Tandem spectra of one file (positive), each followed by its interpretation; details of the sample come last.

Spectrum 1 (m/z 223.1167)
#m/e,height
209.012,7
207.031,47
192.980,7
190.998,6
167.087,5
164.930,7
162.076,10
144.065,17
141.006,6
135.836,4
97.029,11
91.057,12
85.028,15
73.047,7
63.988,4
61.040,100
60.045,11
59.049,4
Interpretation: Likely siloxane background ion. A better scan would help confirm this. Estimated probability 0.93. Retention 1.7 min.

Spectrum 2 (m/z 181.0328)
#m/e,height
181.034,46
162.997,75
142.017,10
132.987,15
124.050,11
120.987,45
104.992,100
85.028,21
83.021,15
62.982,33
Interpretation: Best ion formula, uncertain: C4H6N4NaO3+. This ion alone may not settle the call. Retention 1.7 min.

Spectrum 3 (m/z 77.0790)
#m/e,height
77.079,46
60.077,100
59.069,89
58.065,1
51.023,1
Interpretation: Composition C3H10NO+; not identified further. What was isolated is the M+1 isotope of that ion. Retention 1.7 min.

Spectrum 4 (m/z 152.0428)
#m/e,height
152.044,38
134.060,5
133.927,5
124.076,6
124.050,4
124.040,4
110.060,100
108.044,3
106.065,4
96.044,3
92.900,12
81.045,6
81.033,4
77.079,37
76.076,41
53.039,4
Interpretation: Small ions: 81.045 C4H5N2+. Formula: undetermined. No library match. Retention 1.7 min.

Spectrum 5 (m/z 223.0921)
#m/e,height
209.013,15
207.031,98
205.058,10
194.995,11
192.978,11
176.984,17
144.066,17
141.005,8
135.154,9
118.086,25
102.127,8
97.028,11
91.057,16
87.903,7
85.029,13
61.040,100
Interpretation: Tentatively NC(=O)NC1OC(CO)C(O)C(O)C1O or a related isomer (C7H14N2O6, [M+H]+). A better scan would help confirm this. Estimated probability 0.52. Retention 1.7 min.
Ranked candidates for C7H14N2O6 [M+H]+: 13% NC(=O)NC1OC(CO)C(O)C(O)C1O; 87% something else
Assigned peaks: 144.066 C6H10NO3+; 118.086 C5H12NO2+; 97.028 C5H5O2+; 85.029 C4H5O2+

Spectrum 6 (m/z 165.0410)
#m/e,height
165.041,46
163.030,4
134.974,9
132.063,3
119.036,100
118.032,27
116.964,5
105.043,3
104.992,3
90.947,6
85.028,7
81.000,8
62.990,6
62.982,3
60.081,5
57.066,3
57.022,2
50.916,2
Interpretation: Composition C5H10NO3S+; not identified further. What was isolated is the M+1 isotope of that ion. Retention 1.7 min.

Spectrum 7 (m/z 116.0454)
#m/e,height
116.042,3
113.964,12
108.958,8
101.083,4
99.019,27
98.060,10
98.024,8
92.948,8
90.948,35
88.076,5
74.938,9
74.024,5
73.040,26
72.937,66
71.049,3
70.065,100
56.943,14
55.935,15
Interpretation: Ion C3H6N3O2+, likely [M+H]+ of C3H5N3O2; structure open. Some main peaks are unassigned, so the spectrum may be mixed. Retention 1.7 min.

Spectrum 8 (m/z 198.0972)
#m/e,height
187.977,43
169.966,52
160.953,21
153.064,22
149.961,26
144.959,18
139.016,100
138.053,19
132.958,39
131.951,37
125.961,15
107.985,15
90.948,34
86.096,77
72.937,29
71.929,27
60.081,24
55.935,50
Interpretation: Small ions: 60.081 C3H10N+. Formula: undetermined. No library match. Retention 1.7 min.

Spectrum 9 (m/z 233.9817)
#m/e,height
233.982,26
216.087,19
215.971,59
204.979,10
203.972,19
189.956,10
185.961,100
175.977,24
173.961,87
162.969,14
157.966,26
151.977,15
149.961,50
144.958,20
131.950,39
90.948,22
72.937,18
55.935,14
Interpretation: Likely inorganic or metal-containing ion. Estimated probability 0.80. Retention 1.7 min.

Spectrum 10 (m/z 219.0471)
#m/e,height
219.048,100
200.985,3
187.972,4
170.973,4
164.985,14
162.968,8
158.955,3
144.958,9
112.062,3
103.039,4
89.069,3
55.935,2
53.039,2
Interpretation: Likely inorganic or metal-containing ion. Estimated probability 0.65. Retention 1.7 min.

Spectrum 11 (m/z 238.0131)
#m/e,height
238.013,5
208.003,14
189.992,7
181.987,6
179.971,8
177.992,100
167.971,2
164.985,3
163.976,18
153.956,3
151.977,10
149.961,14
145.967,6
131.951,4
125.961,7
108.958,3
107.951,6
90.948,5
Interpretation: Likely inorganic or metal-containing ion. Estimated probability 0.80. Retention 1.7 min.

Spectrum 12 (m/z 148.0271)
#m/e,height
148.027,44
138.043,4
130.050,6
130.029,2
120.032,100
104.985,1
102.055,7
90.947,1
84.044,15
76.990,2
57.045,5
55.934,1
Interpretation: Best ion formula, uncertain: C5H7KN3+. This ion alone may not settle the call. Retention 1.8 min.

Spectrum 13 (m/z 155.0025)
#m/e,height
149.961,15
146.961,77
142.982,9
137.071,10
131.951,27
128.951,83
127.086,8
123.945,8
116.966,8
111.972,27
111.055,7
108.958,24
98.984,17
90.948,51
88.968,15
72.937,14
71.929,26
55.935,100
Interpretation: Likely inorganic or metal-containing ion. Estimated probability 0.80. Retention 1.8 min.

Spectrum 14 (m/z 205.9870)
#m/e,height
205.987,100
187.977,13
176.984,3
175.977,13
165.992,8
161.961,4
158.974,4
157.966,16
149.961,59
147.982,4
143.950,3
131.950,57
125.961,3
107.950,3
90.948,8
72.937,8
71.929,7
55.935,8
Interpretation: Likely inorganic or metal-containing ion. Estimated probability 0.80. Retention 1.8 min.

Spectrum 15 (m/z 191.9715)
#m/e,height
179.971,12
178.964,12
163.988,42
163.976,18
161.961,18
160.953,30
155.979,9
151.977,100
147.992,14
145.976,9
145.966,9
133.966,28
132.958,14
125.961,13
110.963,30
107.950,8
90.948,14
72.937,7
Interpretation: Likely inorganic or metal-containing ion. Estimated probability 0.80. Retention 1.8 min.

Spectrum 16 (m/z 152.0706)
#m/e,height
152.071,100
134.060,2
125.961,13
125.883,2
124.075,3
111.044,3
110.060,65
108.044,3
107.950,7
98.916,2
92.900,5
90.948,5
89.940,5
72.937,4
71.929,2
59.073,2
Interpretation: Tentatively Acetaminophen, CC(=O)Nc1ccc(O)cc1 (C8H9NO2, [M+H]+). Estimated probability 0.59. Retention 1.8 min.
Ranked candidates for C8H9NO2 [M+H]+: 59% Acetaminophen, CC(=O)Nc1ccc(O)cc1; 41% something else
Assigned peaks: 152.071 precursor; 124.075 C7H10NO+; 111.044 C6H7O2+; 110.060 C6H8NO+; 108.044 C6H6NO+

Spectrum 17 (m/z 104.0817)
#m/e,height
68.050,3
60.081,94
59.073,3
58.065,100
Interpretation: Ion C3H10N3O+, likely [M+H]+ of C3H9N3O; structure open. Retention 1.8 min.

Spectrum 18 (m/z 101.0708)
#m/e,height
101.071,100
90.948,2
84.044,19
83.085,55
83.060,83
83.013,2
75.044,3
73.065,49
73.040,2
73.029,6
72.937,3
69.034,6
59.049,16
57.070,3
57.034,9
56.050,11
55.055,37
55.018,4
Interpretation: Composition C4H9N2O+; not identified further. Retention 1.8 min.

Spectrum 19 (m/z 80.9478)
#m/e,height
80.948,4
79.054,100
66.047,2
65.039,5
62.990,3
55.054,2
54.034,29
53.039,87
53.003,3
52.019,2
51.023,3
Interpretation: Formula: undetermined. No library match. Retention 1.8 min.

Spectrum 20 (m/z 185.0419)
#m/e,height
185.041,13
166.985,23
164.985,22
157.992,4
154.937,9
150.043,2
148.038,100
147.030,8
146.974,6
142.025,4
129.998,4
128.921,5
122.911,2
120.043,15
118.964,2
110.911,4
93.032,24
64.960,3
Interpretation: Best ion formula, uncertain: C6H10NaO5+. A better scan would help confirm this. Retention 1.8 min.

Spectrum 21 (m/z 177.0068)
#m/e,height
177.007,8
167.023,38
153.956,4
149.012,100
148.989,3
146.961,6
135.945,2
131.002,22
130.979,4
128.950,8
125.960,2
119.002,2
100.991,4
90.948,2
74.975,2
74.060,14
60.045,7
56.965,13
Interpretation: Likely metal adduct ion. Estimated probability 0.58. Retention 1.8 min.

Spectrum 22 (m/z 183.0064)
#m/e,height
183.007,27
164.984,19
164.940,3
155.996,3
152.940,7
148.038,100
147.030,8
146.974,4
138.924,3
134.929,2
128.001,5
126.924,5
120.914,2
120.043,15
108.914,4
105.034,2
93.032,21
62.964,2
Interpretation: Best ion formula, uncertain: C6H4ClN4O+. Estimated probability 0.65. Retention 1.8 min.
Assigned peaks: 183.007 precursor; 148.038 C6H4N4O+•; 128.001 C4H3ClN3+; 120.043 C5H4N4+•; 93.032 C4H3N3+•

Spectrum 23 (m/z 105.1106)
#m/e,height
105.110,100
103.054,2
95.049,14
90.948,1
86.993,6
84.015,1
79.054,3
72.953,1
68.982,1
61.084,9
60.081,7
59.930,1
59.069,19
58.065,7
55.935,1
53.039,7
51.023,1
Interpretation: Precursor loses C2H6O to 59.069. Formula: undetermined. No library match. Retention 1.8 min.

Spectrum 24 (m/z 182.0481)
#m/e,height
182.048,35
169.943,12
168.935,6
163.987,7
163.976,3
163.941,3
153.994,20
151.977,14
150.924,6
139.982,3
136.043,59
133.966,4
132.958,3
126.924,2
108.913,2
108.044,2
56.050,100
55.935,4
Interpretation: [M+H]+ of C5H11NO4S, probably methionine sulfone, CS(=O)(=O)CCC(N)C(=O)O. Class: Carboxylic acids and derivatives. Estimated probability 0.71. Retention 1.8 min.
Ranked candidates for C5H11NO4S [M+H]+: 71% methionine sulfone, CS(=O)(=O)CCC(N)C(=O)O; 29% something else
Assigned peaks: 182.048 precursor; 136.043 C4H10NO2S+; 56.050 C3H6N+

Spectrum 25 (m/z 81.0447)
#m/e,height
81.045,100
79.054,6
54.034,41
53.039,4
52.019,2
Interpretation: Ion C4H5N2+, likely [M+H]+ of C4H4N2; structure open. Estimated probability 0.75. Retention 1.8 min.
Ranked candidates for C4H4N2 [M+H]+: 28% Pyrazine, c1cnccn1; 16% Pyrimidine, c1cncnc1; 5% Pyridazine, c1ccnnc1; 51% something else
Assigned peaks: 81.045 precursor; 54.034 C3H4N+; 52.019 C3H2N+

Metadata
Organism: Homo sapiens
Material: serum (reference material SRM 971)
Method: LC-MS/MS positive, data-dependent MS2 setting IE1
Project: Metabolomic Profiling of Biological Reference Materials using a Multi-Platform High Resolution Mass Spectrometric Approach
Keywords: Metabolomics, Biofluid
MassIVE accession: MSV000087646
